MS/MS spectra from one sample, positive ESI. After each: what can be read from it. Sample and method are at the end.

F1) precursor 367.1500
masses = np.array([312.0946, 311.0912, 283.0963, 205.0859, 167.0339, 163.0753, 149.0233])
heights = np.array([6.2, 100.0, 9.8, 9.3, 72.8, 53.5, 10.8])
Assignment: Ranked ion formulas (unconfirmed): C15H28O8P+ (75% of fragment height); C20H24NaO5+ (81% of fragment height). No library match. Eluted at 3056 s.

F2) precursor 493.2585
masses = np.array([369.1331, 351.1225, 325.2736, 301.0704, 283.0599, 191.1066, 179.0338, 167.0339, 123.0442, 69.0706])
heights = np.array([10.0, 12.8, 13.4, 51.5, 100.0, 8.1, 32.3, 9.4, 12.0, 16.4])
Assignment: [M+H]+ of C30H36O6; a weak lead is Arugosin G, CC(C)=CCOc1c(C)cc(O)c2c1C(O)Oc1c(CC=C(C)C)cc(CC=C(C)C)c(O)c1C2=O or something close to it. Confidence 0.50. Eluted at 3041 s.
Assigned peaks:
- 69.0706: C5H9+
- 123.0442: C7H7O2+
- 167.0339: C8H7O4+
- 179.0338: C9H7O4+
- 191.1066: C12H15O2+
- 283.0599: C16H11O5+
- 301.0704: C16H13O6+
- 351.1225: C21H19O5+
- 369.1331: C21H21O6+
Chance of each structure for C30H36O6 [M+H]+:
- Arugosin G, CC(C)=CCOc1c(C)cc(O)c2c1C(O)Oc1c(CC=C(C)C)cc(CC=C(C)C)c(O)c1C2=O, p=0.10
- not listed, p=0.90

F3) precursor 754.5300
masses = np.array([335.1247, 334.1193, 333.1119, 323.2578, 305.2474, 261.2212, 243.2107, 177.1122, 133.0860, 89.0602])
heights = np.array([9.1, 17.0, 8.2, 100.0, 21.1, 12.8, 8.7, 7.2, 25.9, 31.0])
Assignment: Likely formula C38H72O13 ([M+NH4]+, ion C38H76NO13+). Confidence 0.79. Eluted at 2971 s.
Assigned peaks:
- 89.0602: C4H9O2+
- 133.0860: C6H13O3+
- 177.1122: C8H17O4+
- 243.2107: C18H27+
- 261.2212: C18H29O+
- 305.2474: C20H33O2+
- 323.2578: C20H35O3+

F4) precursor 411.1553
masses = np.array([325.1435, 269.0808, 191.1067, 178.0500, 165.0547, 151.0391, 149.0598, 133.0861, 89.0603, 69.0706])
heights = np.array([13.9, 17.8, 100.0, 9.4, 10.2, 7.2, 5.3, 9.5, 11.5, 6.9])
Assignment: Ranked ion formulas (unconfirmed): C22H23N2O6+ (96% of fragment height). Top candidate: [M+H]+ of C22H22N2O6. Assuming C22H23N2O6+: fragments: 325.1435 C20H21O4+, 269.0808 C16H13O4+, 191.1067 C12H15O2+, 178.0500 C9H8NO3+, 165.0547 C9H9O3+, 151.0391 C8H7O3+, 149.0598 C9H9O2+, 69.0706 C5H9+. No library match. Eluted at 3004 s.

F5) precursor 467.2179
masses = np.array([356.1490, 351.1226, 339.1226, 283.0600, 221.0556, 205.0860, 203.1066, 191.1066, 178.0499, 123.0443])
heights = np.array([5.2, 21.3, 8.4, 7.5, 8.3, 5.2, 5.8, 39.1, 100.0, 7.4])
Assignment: Likely formula C26H30N2O6 ([M+H]+, ion C26H31N2O6+). Confidence 0.75. Eluted at 3007 s.
Assigned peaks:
- 123.0443: C7H7O2+
- 178.0499: C9H8NO3+
- 191.1066: C12H15O2+
- 203.1066: C13H15O2+
- 205.0860: C12H13O3+
- 221.0556: C10H9N2O4+
- 283.0600: C16H11O5+
- 339.1226: C20H19O5+
- 351.1226: C21H19O5+
- 356.1490: C20H22NO5+

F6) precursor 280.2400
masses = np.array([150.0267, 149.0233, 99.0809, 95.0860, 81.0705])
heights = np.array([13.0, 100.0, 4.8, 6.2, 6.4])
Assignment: Small ions: 95.0860 C7H11+, 81.0705 C6H9+. Formula: undetermined. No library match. Eluted at 3019 s.

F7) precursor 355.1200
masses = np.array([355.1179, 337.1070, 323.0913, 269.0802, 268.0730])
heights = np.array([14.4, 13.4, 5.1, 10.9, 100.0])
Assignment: Likely metal adduct ion. Confidence 0.54. Eluted at 3016 s.

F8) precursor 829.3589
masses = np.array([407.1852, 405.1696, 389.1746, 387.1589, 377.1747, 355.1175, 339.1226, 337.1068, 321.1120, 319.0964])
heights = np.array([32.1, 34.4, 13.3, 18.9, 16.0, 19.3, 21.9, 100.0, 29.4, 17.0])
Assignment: Tentative composition C50H53O11+. Likely class: 2-arylbenzofuran flavonoids. Confidence 0.75. Eluted at 3027 s.
Assigned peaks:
- 319.0964: C20H15O4+
- 321.1120: C20H17O4+
- 337.1068: C20H17O5+
- 339.1226: C20H19O5+
- 355.1175: C20H19O6+
- 377.1747: C24H25O4+
- 387.1589: C25H23O4+
- 389.1746: C25H25O4+
- 405.1696: C25H25O5+
- 407.1852: C25H27O5+

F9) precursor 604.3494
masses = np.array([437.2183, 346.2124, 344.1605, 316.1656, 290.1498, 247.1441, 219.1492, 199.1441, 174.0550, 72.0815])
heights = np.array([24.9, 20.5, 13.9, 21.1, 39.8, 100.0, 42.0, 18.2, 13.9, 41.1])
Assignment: [M+H]+ of C34H45N5O5; a weak lead is Nidulanin A, C=CC(C)(C)Nc1ccccc1C(=O)CC1NC(=O)C(C(C)C)NC(=O)C(C(C)C)NC(=O)C(Cc2ccccc2)NC1=O or something close to it. Likely class: Carboxylic acids and derivatives. Confidence 0.51. Eluted at 3057 s.
Assigned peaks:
- 72.0815: C4H10N+
- 174.0550: C10H8NO2+
- 199.1441: C10H19N2O2+
- 219.1492: C13H19N2O+
- 247.1441: C14H19N2O2+
- 290.1498: C15H20N3O3+
- 316.1656: C17H22N3O3+
- 344.1605: C18H22N3O4+
- 346.2124: C19H28N3O3+
- 437.2183: C24H29N4O4+
Chance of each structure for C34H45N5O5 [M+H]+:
- Nidulanin A, C=CC(C)(C)Nc1ccccc1C(=O)CC1NC(=O)C(C(C)C)NC(=O)C(C(C)C)NC(=O)C(Cc2ccccc2)NC1=O, p=0.39
- C=CC(C)(C)Nc1ccccc1C(=O)CC1NC(=O)C(Cc2ccccc2)NC(=O)C(C(C)C)NC(=O)C(C(C)C)NC1=O, p=0.16
- not listed, p=0.45

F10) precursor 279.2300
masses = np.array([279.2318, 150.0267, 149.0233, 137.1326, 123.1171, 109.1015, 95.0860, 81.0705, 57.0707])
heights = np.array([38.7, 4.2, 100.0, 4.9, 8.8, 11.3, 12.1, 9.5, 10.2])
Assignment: Tentative composition C18H31O2+. Some main peaks are unassigned, so the spectrum may be mixed. Eluted at 2962 s.

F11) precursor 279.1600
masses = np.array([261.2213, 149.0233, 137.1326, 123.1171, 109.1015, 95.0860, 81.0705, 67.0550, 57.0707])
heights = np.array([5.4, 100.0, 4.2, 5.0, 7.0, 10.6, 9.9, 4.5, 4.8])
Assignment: Likely formula C16H22O4 ([M+H]+, ion C16H23O4+). Likely class: Benzene and substituted derivatives. Confidence 0.97. Eluted at 3032 s.
Assigned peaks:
- 57.0707: C4H9+
- 67.0550: C5H7+
- 81.0705: C6H9+
- 95.0860: C7H11+
- 109.1015: C8H13+
- 123.1171: C9H15+
- 137.1326: C10H17+
- 149.0233: C8H5O3+
Chance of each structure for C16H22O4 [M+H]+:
- Dibutyl phthalate, CCCCOC(=O)c1ccccc1C(=O)OCCCC, p=0.30
- Diisobutyl phthalate, CC(C)COC(=O)c1ccccc1C(=O)OCC(C)C, p=0.06
- not listed, p=0.64

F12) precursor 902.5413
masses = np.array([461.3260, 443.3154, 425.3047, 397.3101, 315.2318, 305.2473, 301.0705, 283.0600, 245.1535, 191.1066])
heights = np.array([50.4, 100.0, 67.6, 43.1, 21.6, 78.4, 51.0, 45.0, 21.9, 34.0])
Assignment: Formula: undetermined. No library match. Eluted at 3043 s.

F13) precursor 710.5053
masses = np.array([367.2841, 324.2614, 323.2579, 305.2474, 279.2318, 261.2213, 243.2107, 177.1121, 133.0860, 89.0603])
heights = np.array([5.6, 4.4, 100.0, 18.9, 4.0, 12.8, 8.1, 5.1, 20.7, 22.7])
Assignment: Likely formula C36H68O12 ([M+NH4]+, ion C36H72NO12+). Confidence 0.79. Eluted at 2973 s.
Assigned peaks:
- 89.0603: C4H9O2+
- 133.0860: C6H13O3+
- 177.1121: C8H17O4+
- 243.2107: C18H27+
- 261.2213: C18H29O+
- 279.2318: C18H31O2+
- 305.2474: C20H33O2+
- 323.2579: C20H35O3+
- 367.2841: C22H39O4+

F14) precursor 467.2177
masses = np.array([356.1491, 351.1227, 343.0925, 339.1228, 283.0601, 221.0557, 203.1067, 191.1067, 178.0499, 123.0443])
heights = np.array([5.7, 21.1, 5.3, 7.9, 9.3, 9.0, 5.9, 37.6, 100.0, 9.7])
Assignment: Likely formula C26H30N2O6 ([M+H]+, ion C26H31N2O6+). Confidence 0.75. Eluted at 3055 s.
Assigned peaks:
- 123.0443: C7H7O2+
- 178.0499: C9H8NO3+
- 191.1067: C12H15O2+
- 203.1067: C13H15O2+
- 221.0557: C10H9N2O4+
- 283.0601: C16H11O5+
- 339.1228: C20H19O5+
- 343.0925: C17H15N2O6+
- 351.1227: C21H19O5+
- 356.1491: C20H22NO5+

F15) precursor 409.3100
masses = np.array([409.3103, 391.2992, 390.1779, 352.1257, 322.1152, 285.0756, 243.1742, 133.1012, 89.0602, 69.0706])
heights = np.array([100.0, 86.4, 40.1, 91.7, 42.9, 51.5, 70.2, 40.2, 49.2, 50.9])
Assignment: Tentative composition C28H41O2+. Confidence 0.82. Eluted at 2994 s.
Assigned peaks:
- 69.0706: C5H9+
- 133.1012: C10H13+
- 243.1742: C17H23O+
- 391.2992: C28H39O+
- 409.3103: precursor

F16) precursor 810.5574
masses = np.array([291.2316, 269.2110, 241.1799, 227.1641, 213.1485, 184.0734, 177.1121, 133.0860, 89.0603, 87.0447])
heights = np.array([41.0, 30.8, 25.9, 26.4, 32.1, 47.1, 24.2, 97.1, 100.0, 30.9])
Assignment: Small ions: 89.0603 C4H9O2+, 87.0447 C4H7O2+. Formula: undetermined. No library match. Eluted at 2982 s.

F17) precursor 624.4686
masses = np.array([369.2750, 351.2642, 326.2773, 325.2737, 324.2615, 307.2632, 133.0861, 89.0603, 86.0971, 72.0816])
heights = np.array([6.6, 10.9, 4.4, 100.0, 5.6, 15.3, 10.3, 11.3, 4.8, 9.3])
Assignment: Likely formula C32H62O10 ([M+NH4]+, ion C32H66NO10+). Confidence 0.89. Eluted at 3020 s.
Assigned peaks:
- 89.0603: C4H9O2+
- 133.0861: C6H13O3+
- 307.2632: C20H35O2+
- 325.2737: C20H37O3+

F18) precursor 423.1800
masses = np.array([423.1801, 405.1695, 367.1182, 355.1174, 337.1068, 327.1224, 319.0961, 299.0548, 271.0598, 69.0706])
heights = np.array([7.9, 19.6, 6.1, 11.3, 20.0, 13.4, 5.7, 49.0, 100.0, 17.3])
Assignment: Likely formula C25H26O6 ([M+H]+, ion C25H27O6+). Confidence 0.89. Eluted at 2960 s.
Assigned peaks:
- 69.0706: C5H9+
- 271.0598: C15H11O5+
- 299.0548: C16H11O6+
- 319.0961: C20H15O4+
- 327.1224: C19H19O5+
- 337.1068: C20H17O5+
- 355.1174: C20H19O6+
- 367.1182: C21H19O6+
- 405.1695: C25H25O5+
- 423.1801: precursor

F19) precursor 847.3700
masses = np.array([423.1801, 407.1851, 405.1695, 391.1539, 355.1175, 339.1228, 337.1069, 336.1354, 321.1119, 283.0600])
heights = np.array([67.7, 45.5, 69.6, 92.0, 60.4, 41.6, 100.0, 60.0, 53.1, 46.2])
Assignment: Tentative composition C50H55O12+. Confidence 0.78. Eluted at 3028 s.
Assigned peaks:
- 283.0600: C16H11O5+
- 321.1119: C20H17O4+
- 336.1354: C21H20O4+•
- 337.1069: C20H17O5+
- 339.1228: C20H19O5+
- 355.1175: C20H19O6+
- 391.1539: C24H23O5+
- 405.1695: C25H25O5+
- 407.1851: C25H27O5+
- 423.1801: C25H27O6+

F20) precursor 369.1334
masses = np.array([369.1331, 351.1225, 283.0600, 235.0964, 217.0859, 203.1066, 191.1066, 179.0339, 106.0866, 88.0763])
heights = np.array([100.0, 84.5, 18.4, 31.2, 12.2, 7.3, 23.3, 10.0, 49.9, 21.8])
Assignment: Likely formula C21H20O6 ([M+H]+, ion C21H21O6+). Confidence 0.85. Eluted at 3019 s.
Assigned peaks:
- 179.0339: C9H7O4+
- 191.1066: C12H15O2+
- 203.1066: C13H15O2+
- 217.0859: C13H13O3+
- 235.0964: C13H15O4+
- 283.0600: C16H11O5+
- 351.1225: C21H19O5+
- 369.1331: precursor

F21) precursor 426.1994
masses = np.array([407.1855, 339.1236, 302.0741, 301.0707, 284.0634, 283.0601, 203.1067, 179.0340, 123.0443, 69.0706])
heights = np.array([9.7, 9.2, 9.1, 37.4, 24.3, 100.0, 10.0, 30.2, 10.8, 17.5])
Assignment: Small ions: 123.0443 C7H7O2+, 69.0706 C5H9+. Formula: undetermined. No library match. Eluted at 3015 s.

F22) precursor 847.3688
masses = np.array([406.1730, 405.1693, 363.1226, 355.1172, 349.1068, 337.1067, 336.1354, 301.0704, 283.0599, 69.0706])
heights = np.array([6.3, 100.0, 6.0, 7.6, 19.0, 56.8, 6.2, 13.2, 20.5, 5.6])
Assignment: Tentative composition C50H55O12+. Confidence 0.78. Eluted at 3065 s.
Assigned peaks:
- 69.0706: C5H9+
- 283.0599: C16H11O5+
- 301.0704: C16H13O6+
- 337.1067: C20H17O5+
- 349.1068: C21H17O5+
- 355.1172: C20H19O6+
- 363.1226: C22H19O5+
- 405.1693: C25H25O5+

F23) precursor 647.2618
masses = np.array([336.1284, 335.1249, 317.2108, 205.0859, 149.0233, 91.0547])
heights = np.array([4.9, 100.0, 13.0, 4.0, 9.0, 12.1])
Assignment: Tentative composition C38H40NaO8+. Confidence 0.73. Eluted at 2960 s.
Assigned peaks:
- 91.0547: C7H7+
- 149.0233: C8H5O3+
- 205.0859: C12H13O3+
- 335.1249: C19H20NaO4+

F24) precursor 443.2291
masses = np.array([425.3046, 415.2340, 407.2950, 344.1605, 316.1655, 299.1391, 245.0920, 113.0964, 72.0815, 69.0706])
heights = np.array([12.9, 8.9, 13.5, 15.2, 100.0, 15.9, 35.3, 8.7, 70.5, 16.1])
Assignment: Small ions: 113.0964 C7H13O+, 72.0815 C4H10N+, 69.0706 C5H9+. Ranked ion formulas (unconfirmed): C23H31N4O5+ (87% of fragment height). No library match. Eluted at 2965 s.

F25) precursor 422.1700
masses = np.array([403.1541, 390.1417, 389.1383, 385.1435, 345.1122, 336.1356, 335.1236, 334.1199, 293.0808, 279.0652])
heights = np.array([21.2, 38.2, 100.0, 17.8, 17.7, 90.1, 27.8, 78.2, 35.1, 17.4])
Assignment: Ranked ion formulas (unconfirmed): C21H26F2N3O2S+ (90% of fragment height). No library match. Eluted at 3015 s.

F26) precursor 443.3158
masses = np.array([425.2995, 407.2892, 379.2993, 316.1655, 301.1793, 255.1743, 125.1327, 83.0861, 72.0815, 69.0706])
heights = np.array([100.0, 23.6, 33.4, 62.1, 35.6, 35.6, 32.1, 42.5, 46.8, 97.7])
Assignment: Likely formula C28H42O4 ([M+H]+, ion C28H43O4+). Confidence 0.72. Eluted at 2986 s.
Assigned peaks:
- 69.0706: C5H9+
- 83.0861: C6H11+
- 125.1327: C9H17+
- 255.1743: C18H23O+
- 301.1793: C19H25O3+
- 379.2993: C27H39O+

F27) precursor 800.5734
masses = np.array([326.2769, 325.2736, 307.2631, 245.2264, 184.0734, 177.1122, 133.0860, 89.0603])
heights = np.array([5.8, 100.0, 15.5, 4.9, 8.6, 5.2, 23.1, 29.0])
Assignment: Tentative composition C40H82NO14+. Confidence 0.79. Eluted at 3022 s.
Assigned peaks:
- 89.0603: C4H9O2+
- 133.0860: C6H13O3+
- 177.1122: C8H17O4+
- 245.2264: C18H29+
- 307.2631: C20H35O2+
- 325.2736: C20H37O3+

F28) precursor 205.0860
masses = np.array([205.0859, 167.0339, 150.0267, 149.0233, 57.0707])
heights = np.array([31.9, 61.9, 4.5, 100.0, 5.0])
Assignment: The ion is C12H13O3+. Confidence 1.00. Eluted at 3027 s.
Assigned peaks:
- 57.0707: C4H9+
- 149.0233: C8H5O3+
- 205.0859: precursor
Chance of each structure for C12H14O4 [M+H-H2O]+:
- Diethyl phthalate, CCOC(=O)c1ccccc1C(=O)OCC, p=0.30
- not listed, p=0.70

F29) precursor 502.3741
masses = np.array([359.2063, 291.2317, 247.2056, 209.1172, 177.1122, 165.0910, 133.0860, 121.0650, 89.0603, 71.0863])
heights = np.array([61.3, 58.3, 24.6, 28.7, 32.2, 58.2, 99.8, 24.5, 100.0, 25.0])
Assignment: [M+NH4]+ of C27H48O7; a weak lead is CCCCCCCCCc1ccc(OCCOCCOCCOCCOCCOCCO)cc1 or something close to it. Likely class: Benzene and substituted derivatives. Confidence 0.51. Eluted at 3045 s.
Assigned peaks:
- 71.0863: C5H11+
- 121.0650: C8H9O+
- 165.0910: C10H13O2+
- 209.1172: C12H17O3+
- 247.2056: C17H27O+
- 359.2063: C18H31O7+
Chance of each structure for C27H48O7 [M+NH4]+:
- CCCCCCC(C)(C)c1ccc(OCCOCCOCCOCCOCCOCCO)cc1, p=0.21
- CCCCCCCCCc1ccc(OCCOCCOCCOCCOCCOCCO)cc1, p=0.14
- not listed, p=0.65

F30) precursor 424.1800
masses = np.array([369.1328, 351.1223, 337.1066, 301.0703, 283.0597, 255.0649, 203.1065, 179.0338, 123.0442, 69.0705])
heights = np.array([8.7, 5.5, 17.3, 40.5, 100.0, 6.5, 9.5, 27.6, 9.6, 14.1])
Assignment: Likely metal adduct ion. Confidence 0.50. Eluted at 3064 s.

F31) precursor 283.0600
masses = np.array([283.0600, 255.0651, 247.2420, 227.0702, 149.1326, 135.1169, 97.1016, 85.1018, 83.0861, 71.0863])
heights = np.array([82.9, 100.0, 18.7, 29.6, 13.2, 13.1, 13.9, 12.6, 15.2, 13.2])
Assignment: The ion is C16H11O5+. Eluted at 3006 s.

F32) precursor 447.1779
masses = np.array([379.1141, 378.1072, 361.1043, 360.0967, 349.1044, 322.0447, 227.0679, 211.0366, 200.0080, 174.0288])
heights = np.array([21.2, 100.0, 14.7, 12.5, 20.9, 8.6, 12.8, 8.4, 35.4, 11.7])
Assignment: [M+Na]+ of C25H28O6; a weak lead is arugosin A (hydroxy-aldehyde form), CC(C)=CCOc1c(C)cc(O)c(C(=O)c2c(O)ccc(CC=C(C)C)c2O)c1C=O or something close to it. Confidence 0.51. Eluted at 3047 s.
Assigned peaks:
- 174.0288: C8H7NaO3+•
- 200.0080: C9H5NaO4+•
- 211.0366: C11H8NaO3+
- 227.0679: C12H12NaO3+
- 349.1044: C19H18NaO5+
- 360.0967: C20H17NaO5+•
- 361.1043: C20H18NaO5+
- 378.1072: C20H19NaO6+•
Chance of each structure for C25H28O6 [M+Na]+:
- arugosin A (hydroxy-aldehyde form), CC(C)=CCOc1c(C)cc(O)c(C(=O)c2c(O)ccc(CC=C(C)C)c2O)c1C=O, p=0.41
- arugosin A (lactol form), CC(C)=CCOc1c(C)cc(O)c2c1C(O)Oc1ccc(CC=C(C)C)c(O)c1C2=O, p=0.03
- arugosin B, CC(C)=CCOc1c(C)cc(O)c2c1C(O)Oc1c(CC=C(C)C)ccc(O)c1C2=O, p=0.03
- Varioxiranol I, CC(C)=CCOc1c(C)cc(O)c2c1C(O)c1c(O)ccc(CC=C(C)C)c1OC2=O, p=0.03
- not listed, p=0.50

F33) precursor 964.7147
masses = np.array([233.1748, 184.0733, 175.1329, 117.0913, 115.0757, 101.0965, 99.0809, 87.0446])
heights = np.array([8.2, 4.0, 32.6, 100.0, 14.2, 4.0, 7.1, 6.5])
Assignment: Likely CC(O)COC(C)COC(C)COC(C)COC(C)COC(C)COC(C)COC(C)COC(C)COC(C)COC(C)COC(C)COC(C)COC(C)COC(C)COC(C)CO (C48H98O17, [M+NH4]+). Likely class: Organooxygen compounds. Confidence 0.75. Eluted at 3006 s.
Assigned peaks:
- 87.0446: C4H7O2+
- 99.0809: C6H11O+
- 101.0965: C6H13O+
- 115.0757: C6H11O2+
- 117.0913: C6H13O2+
- 175.1329: C9H19O3+
- 233.1748: C12H25O4+
Chance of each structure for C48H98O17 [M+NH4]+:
- CC(O)COC(C)COC(C)COC(C)COC(C)COC(C)COC(C)COC(C)COC(C)COC(C)COC(C)COC(C)COC(C)COC(C)COC(C)COC(C)CO, p=0.75
- not listed, p=0.25

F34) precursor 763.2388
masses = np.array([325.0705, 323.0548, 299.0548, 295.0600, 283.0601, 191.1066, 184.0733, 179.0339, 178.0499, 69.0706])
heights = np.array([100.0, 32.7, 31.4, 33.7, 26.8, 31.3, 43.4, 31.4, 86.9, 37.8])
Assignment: Small ions: 69.0706 C5H9+. Formula: undetermined. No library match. Eluted at 3012 s.

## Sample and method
Source: Aspergillus nidulans
Instrument: Q Exactive
Preparation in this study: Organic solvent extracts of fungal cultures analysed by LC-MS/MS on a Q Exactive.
Genotype: wild type
Strain: FGSC A4
Extract: organic solvent extract
Data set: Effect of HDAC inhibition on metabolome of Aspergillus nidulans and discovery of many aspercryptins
Tags: HDAC inhibition, natural products, Secondary Metabolites, aspercryptin, fellutamide
